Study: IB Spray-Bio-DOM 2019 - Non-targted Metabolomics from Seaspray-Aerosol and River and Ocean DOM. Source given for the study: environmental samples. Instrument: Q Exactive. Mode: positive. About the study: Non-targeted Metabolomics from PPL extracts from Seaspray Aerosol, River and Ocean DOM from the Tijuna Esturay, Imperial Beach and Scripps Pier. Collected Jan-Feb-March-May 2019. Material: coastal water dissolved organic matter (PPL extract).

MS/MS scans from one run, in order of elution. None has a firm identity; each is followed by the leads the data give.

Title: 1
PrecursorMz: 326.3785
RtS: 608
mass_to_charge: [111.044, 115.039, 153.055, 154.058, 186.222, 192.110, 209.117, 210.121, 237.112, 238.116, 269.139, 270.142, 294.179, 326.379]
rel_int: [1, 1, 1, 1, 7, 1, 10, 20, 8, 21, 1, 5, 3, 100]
Tentative composition C22H48N+.

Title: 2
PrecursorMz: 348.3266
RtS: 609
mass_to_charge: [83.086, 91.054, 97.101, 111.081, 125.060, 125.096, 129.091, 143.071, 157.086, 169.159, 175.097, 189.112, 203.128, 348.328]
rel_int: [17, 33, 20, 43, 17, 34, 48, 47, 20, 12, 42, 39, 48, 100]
The ion is C23H42NO+. This scan alone may not settle the call. Some main peaks are unassigned, so the spectrum may be mixed.

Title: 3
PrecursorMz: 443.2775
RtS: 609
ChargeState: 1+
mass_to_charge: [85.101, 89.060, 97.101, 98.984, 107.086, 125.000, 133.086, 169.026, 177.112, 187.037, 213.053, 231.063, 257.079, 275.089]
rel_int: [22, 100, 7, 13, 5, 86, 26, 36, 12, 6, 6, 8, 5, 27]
Small ions: 107.086 C8H11+, 97.101 C7H13+, 89.060 C4H9O2+, 85.101 C6H13+. Possible markers: 89.060 (polyethylene glycol unit). Formula candidates: C20H44O8P+ 0.16; C25H40NaO5+ 0.08.

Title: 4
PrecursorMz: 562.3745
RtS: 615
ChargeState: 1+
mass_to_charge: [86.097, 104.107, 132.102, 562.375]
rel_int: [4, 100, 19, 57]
Tentatively LDGCC 22:6, CCC=CCC=CCC=CCC=CCC=CCC=CCCC(=O)OCC(O)COC(OCC[N+](C)(C)C)C(=O)[O-] or a related isomer (C32H51NO7, [M+H]+).
Fragment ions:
  86.097 C5H12N+
  104.107 C5H14NO+
  132.102 C6H14NO2+
  562.375 C32H52NO7+ (precursor)
Ranked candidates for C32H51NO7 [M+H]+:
  LDGCC 22:6, CCC=CCC=CCC=CCC=CCC=CCC=CCCC(=O)OCC(O)COC(OCC[N+](C)(C)C)C(=O)[O-], p=0.67
  CCC=CCC=CCC=CCC=CCC=CCC=CCCC(=O)OC(CO)COC(OCC[N+](C)(C)C)C(=O)[O-] (in silico), p=0.03
  none of these, p=0.30

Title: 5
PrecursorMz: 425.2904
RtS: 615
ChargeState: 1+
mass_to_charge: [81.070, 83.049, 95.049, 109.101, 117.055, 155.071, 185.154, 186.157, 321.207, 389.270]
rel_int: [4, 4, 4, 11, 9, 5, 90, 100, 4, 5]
Ion C24H41O6+, likely [M+H]+ of C24H40O6; structure open.
Fragment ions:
  81.070 C6H9+
  83.049 C5H7O+
  95.049 C6H7O+
  109.101 C8H13+
  117.055 C5H9O3+
  155.071 C8H11O3+
  185.154 C11H21O2+
  321.207 C19H29O4+ loss of C5H12O2
  389.270 C24H37O4+ loss of 2 H2O

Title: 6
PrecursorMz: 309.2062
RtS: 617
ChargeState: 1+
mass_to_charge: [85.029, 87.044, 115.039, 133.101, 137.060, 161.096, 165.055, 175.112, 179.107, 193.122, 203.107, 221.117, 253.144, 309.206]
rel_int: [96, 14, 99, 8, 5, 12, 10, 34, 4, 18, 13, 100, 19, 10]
Ion C18H29O4+, likely [M+H]+ of C18H28O4; structure open.
Fragment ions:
  85.029 C4H5O2+
  87.044 C4H7O2+
  115.039 C5H7O3+ loss of C13H22O
  137.060 C8H9O2+ loss of C10H20O2
  161.096 C11H13O+ loss of C7H16O3
  165.055 C9H9O3+ loss of C9H20O
  175.112 C12H15O+ loss of C6H14O3
  179.107 C11H15O2+ loss of C7H14O2
  193.122 C12H17O2+ loss of C6H12O2
  221.117 C13H17O3+ loss of C5H12O
  253.144 C14H21O4+ loss of C4H8
  309.206 C18H29O4+ (precursor)

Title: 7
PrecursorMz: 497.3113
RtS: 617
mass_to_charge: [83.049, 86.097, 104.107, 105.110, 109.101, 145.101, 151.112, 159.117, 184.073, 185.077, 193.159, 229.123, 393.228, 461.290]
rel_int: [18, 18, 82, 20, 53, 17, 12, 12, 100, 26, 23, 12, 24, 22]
Losses from the precursor: 2 H2O to 461.290. Small ions: 159.117 C12H15+, 151.112 C10H15O+, 145.101 C11H13+, 109.101 C8H13+, 104.107 C5H14NO+, 86.097 C5H12N+, 83.049 C5H7O+. Possible markers: 104.107 (choline).

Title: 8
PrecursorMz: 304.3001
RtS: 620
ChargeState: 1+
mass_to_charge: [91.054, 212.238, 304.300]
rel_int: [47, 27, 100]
[M]+ of C21H38N: Benzododecinium, CCCCCCCCCCCC[N+](C)(C)Cc1ccccc1, or an isomer much like it. Class: Benzene and substituted derivatives.
Fragment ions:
  91.054 C7H7+
  212.238 C14H30N+ loss of C7H8
  304.300 C21H38N+ (precursor)
Ranked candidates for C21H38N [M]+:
  Benzododecinium, CCCCCCCCCCCC[N+](C)(C)Cc1ccccc1, p=0.97
  none of these, p=0.03

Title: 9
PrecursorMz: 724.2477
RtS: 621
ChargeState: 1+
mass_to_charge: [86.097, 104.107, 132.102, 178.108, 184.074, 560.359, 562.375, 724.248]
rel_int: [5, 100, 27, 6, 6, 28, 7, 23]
Small ions: 132.102 C6H14NO2+, 104.107 C5H14NO+. Possible markers: 104.107 (choline).

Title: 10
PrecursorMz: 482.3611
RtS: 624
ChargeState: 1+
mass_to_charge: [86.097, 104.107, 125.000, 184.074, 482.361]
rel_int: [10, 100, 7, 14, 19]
Likely the lipid LPC O-16:0 (C24H52NO6P, [M+H]+).
Fragment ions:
  86.097 C5H12N+
  104.107 C5H14NO+
  125.000 C2H6O4P+
  184.074 C5H15NO4P+
  482.361 C24H53NO6P+ (precursor)

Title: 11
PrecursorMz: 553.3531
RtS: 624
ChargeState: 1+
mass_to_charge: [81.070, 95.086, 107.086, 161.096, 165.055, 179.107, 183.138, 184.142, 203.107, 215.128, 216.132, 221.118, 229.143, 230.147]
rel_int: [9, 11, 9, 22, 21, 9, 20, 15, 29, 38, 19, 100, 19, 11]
Tentative composition C34H49O6+.
Fragment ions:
  81.070 C6H9+
  95.086 C7H11+
  107.086 C8H11+
  161.096 C11H13O+
  165.055 C9H9O3+
  179.107 C11H15O2+
  183.138 C11H19O2+
  203.107 C13H15O2+
  215.128 C11H19O4+
  221.118 C13H17O3+
  229.143 C12H21O4+

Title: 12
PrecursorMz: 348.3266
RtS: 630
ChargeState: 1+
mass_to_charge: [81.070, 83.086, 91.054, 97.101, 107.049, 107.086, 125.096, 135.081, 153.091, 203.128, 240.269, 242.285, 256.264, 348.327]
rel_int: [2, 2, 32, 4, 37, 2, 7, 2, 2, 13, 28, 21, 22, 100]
Ion C23H42NO+, likely [M]+ of C23H42NO; structure open. This scan alone may not settle the call.
Fragment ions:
  81.070 C6H9+
  83.086 C6H11+
  91.054 C7H7+
  97.101 C7H13+
  107.049 C7H7O+
  107.086 C8H11+
  125.096 C8H13O+
  135.081 C9H11O+
  240.269 C16H34N+ loss of C7H8O
  242.285 C16H36N+ loss of C7H6O
  256.264 C16H34NO+ loss of C7H8
  348.327 C23H42NO+ (precursor)

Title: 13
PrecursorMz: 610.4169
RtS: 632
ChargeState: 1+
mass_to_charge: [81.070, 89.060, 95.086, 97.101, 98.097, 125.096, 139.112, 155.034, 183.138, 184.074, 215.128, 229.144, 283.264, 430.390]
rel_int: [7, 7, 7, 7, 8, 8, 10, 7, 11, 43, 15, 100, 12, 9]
Small ions: 155.034 C7H7O4+, 139.112 C9H15O+, 125.096 C8H13O+, 98.097 C6H12N+, 97.101 C7H13+, 95.086 C7H11+, 89.060 C4H9O2+, 81.070 C6H9+.

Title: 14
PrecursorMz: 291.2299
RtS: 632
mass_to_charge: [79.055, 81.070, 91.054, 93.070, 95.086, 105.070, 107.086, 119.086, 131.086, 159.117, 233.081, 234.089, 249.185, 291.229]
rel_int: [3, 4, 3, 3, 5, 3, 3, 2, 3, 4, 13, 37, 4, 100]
Tentative composition C17H32NaO2+. This scan alone may not settle the call.

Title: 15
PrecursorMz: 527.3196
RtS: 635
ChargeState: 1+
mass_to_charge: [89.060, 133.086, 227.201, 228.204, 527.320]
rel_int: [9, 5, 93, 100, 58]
Tentative composition C26H48NaO9+. This ion alone may not settle the call.

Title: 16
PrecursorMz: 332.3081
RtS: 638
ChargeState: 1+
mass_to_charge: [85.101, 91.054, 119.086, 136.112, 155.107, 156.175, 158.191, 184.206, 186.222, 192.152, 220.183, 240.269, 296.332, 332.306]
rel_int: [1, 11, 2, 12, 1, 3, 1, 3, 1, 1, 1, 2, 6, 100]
The ion is C20H43ClN+. This scan alone may not settle the call.

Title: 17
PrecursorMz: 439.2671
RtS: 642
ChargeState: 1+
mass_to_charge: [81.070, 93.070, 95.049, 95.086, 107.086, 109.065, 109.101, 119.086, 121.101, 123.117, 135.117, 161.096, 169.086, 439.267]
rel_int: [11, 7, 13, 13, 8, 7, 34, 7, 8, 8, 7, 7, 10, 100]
Ion C22H40NaO7+, likely [M+Na]+ of C22H40O7; structure open. This ion alone may not settle the call.
Fragment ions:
  81.070 C6H9+
  93.070 C7H9+
  95.049 C6H7O+
  95.086 C7H11+
  107.086 C8H11+
  109.065 C7H9O+
  109.101 C8H13+
  119.086 C9H11+
  121.101 C9H13+
  123.117 C9H15+
  135.117 C10H15+
  161.096 C11H13O+
  169.086 C9H13O3+
  439.267 C22H40NaO7+ (precursor)

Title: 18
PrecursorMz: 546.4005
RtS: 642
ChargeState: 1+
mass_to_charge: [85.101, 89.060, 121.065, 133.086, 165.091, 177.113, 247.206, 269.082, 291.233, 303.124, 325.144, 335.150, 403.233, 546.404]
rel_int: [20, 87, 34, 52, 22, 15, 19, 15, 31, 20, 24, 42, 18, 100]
Small ions: 165.091 C10H13O2+, 121.065 C8H9O+, 89.060 C4H9O2+, 85.101 C6H13+. Possible markers: 89.060 (polyethylene glycol unit).

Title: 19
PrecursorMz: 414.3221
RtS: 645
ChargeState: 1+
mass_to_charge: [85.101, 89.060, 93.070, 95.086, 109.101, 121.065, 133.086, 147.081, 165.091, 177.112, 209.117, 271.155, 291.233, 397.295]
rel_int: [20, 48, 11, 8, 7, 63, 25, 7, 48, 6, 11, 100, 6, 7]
Tentatively nonoxynol 4, CCCCCCCCCc1ccc(OCCOCCOCCOCCO)cc1 or a related isomer (C23H40O5, [M+NH4]+).
Fragment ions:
  85.101 C6H13+
  93.070 C7H9+
  95.086 C7H11+
  109.101 C8H13+
  121.065 C8H9O+
  147.081 C10H11O+
  165.091 C10H13O2+
  209.117 C12H17O3+
  271.155 C14H23O5+ loss of C9H21N
  397.295 C23H41O5+ loss of NH3
Ranked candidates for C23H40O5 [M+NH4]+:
  CCCCCCC(C)(C)c1ccc(OCCOCCOCCOCCO)cc1, p=0.30
  nonoxynol 4, CCCCCCCCCc1ccc(OCCOCCOCCOCCO)cc1, p=0.19
  none of these, p=0.51

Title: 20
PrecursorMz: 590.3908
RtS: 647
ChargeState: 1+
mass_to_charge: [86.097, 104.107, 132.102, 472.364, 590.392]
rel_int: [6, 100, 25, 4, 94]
Formula candidates: C30H56NO10+ 0.81. Assuming C30H56NO10+: peaks explained: 472.364 C26H50NO6+, 132.102 C6H14NO2+, 104.107 C5H14NO+, 86.097 C5H12N+.

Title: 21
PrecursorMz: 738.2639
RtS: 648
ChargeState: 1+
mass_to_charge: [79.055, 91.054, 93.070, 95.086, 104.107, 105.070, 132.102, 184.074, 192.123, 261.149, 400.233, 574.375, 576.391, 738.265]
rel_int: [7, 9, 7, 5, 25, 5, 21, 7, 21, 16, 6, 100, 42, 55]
Small ions: 132.102 C6H14NO2+, 105.070 C8H9+, 104.107 C5H14NO+, 95.086 C7H11+, 93.070 C7H9+, 91.054 C7H7+, 79.055 C6H7+. Possible markers: 104.107 (choline).

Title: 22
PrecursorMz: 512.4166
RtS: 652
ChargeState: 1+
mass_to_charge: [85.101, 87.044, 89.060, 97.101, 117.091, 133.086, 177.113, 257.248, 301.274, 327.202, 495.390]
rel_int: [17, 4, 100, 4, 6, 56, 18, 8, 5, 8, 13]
[M+NH4]+ of C26H54O8; probably Dodecylheptaglycol, CCCCCCCCCCCCOCCOCCOCCOCCOCCOCCOCCO or a near isomer.
Fragment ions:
  85.101 C6H13+
  87.044 C4H7O2+
  89.060 C4H9O2+
  97.101 C7H13+
  117.091 C6H13O2+
  177.113 C8H17O4+
  257.248 C16H33O2+
  327.202 C14H31O8+ loss of C12H27N
  495.390 C26H55O8+ loss of NH3
Ranked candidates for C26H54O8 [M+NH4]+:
  Dodecylheptaglycol, CCCCCCCCCCCCOCCOCCOCCOCCOCCOCCOCCO, p=0.70
  none of these, p=0.30

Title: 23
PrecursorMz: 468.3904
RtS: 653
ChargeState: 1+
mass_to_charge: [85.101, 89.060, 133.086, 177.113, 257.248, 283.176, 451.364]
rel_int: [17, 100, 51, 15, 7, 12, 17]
Ion C24H54NO7+, likely [M+NH4]+ of C24H50O7; structure open.
Fragment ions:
  85.101 C6H13+
  257.248 C16H33O2+
  283.176 C12H27O7+ loss of C12H27N
  451.364 C24H51O7+ loss of NH3
Ranked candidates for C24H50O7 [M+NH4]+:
  Hexaethylene glycol monododecyl ether, CCCCCCCCCCCCOCCOCCOCCOCCOCCOCCO, p=0.38
  CCCCCCCCCCC(C)OCCOCCOCCOCCOCCOCCO (in silico), p=0.05
  none of these, p=0.57

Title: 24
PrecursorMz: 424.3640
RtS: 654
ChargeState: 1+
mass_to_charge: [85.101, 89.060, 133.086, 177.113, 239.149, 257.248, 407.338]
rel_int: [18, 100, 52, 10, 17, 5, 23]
[M+NH4]+ of C22H46O6; probably Laureth-5, CCCCCCCCCCCCOCCOCCOCCOCCOCCO or a near isomer.
Fragment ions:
  85.101 C6H13+
  239.149 C10H23O6+ loss of C12H27N
  407.338 C22H47O6+ loss of NH3
Ranked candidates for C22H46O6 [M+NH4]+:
  Laureth-5, CCCCCCCCCCCCOCCOCCOCCOCCOCCO, p=0.82
  none of these, p=0.18

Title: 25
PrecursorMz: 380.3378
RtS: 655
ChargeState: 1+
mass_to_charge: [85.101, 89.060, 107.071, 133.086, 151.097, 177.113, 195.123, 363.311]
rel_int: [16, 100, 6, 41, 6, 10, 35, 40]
[M+NH4]+ of C20H42O5; probably 3,6,9,12-Tetraoxatetracosan-1-ol, CCCCCCCCCCCCOCCOCCOCCOCCO or a near isomer.
Fragment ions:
  85.101 C6H13+
  107.071 C4H11O3+
  151.097 C6H15O4+
  195.123 C8H19O5+ loss of C12H27N
  363.311 C20H43O5+ loss of NH3
Ranked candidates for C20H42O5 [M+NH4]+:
  3,6,9,12-Tetraoxatetracosan-1-ol, CCCCCCCCCCCCOCCOCCOCCOCCO, p=0.83
  2-[2-[2-[2-(3-methylundecoxy)ethoxy]ethoxy]ethoxy]ethanol, CCCCCCCCC(C)CCOCCOCCOCCOCCO, p=0.06
  none of these, p=0.11

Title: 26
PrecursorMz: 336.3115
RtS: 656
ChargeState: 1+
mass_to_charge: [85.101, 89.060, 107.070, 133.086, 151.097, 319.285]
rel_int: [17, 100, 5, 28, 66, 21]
[M+NH4]+ of C18H38O4; probably Triethylene Glycol Monododecyl Ether, CCCCCCCCCCCCOCCOCCOCCO or a near isomer.
Fragment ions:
  85.101 C6H13+
  107.070 C4H11O3+
  151.097 C6H15O4+ loss of C12H27N
  319.285 C18H39O4+ loss of NH3
Ranked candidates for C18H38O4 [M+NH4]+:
  Triethylene Glycol Monododecyl Ether, CCCCCCCCCCCCOCCOCCOCCO, p=0.72
  2-[2-[2-(10-methylundecoxy)ethoxy]ethoxy]ethanol, CC(C)CCCCCCCCCOCCOCCOCCO, p=0.06
  2-[2-[2-(3-methylundecoxy)ethoxy]ethoxy]ethanol, CCCCCCCCC(C)CCOCCOCCOCCO, p=0.05
  2-[2-[2-(9-methylundecoxy)ethoxy]ethoxy]ethanol, CCC(C)CCCCCCCCOCCOCCOCCO, p=0.04
  2-[2-[2-(5-methylundecoxy)ethoxy]ethoxy]ethanol, CCCCCCC(C)CCCCOCCOCCOCCO, p=0.03
  none of these, p=0.10

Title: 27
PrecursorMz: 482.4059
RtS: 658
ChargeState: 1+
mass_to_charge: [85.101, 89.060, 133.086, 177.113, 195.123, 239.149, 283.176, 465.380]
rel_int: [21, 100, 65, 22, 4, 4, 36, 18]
Ion C25H56NO7+, likely [M+NH4]+ of C25H52O7; structure open.
Fragment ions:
  85.101 C6H13+
  195.123 C8H19O5+
  239.149 C10H23O6+
  283.176 C12H27O7+ loss of C13H29N
  465.380 C25H53O7+ loss of NH3
Ranked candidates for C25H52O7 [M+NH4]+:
  CCCCCCCCCCCCCOCCOCCOCCOCCOCCOCCO, p=0.27
  CCCCCCCCCCCC(C)OCCOCCOCCOCCOCCOCCO (in silico), p=0.08
  none of these, p=0.65

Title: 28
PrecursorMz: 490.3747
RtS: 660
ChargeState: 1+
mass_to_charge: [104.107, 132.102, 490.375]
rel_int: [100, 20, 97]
[M+H]+ of C26H51NO7; probably LDGCC 16:0, CCCCCCCCCCCCCCCC(=O)OCC(O)COC(OCC[N+](C)(C)C)C(=O)[O-] or a near isomer.
Fragment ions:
  104.107 C5H14NO+
  132.102 C6H14NO2+
  490.375 C26H52NO7+ (precursor)
Ranked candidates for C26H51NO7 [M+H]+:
  LDGCC 16:0, CCCCCCCCCCCCCCCC(=O)OCC(O)COC(OCC[N+](C)(C)C)C(=O)[O-], p=0.84
  none of these, p=0.16

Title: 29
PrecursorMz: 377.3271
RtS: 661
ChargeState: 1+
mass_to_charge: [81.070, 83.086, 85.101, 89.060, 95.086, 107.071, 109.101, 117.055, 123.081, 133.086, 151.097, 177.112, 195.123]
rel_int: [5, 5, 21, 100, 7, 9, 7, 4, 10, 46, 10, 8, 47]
Tentatively 2-[2-[2-(2-tridecoxyethoxy)ethoxy]ethoxy]ethanol, CCCCCCCCCCCCCOCCOCCOCCOCCO or a related isomer (C21H44O5, [M+H]+).
Fragment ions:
  81.070 C6H9+
  83.086 C6H11+
  85.101 C6H13+
  95.086 C7H11+
  107.071 C4H11O3+
  109.101 C8H13+
  117.055 C5H9O3+
  123.081 C8H11O+
  151.097 C6H15O4+
  195.123 C8H19O5+ loss of C13H26
Ranked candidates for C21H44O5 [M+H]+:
  2-[2-[2-(2-tridecoxyethoxy)ethoxy]ethoxy]ethanol, CCCCCCCCCCCCCOCCOCCOCCOCCO, p=0.61
  none of these, p=0.39
